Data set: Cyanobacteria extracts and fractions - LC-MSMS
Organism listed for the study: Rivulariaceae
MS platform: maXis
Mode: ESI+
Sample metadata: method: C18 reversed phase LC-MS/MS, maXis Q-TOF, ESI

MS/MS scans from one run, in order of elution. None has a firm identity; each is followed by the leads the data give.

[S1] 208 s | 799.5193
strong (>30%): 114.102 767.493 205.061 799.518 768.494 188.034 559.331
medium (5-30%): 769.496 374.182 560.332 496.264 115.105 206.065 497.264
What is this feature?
No annotation.

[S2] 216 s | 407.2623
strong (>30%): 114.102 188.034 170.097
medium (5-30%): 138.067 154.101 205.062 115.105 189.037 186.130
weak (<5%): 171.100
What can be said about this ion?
Not annotated.

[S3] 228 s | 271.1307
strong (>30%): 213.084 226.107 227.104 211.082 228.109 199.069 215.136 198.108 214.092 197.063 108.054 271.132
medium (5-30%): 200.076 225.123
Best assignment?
Precursor loses CH3NO to 226.107, CH2O2 to 225.123.

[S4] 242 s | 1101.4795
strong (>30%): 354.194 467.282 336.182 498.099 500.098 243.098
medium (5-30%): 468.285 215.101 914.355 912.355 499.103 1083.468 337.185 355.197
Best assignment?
Unknown.

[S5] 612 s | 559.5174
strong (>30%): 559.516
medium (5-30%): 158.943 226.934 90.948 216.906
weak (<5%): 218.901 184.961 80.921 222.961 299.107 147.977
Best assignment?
Likely inorganic or metal-containing ion.
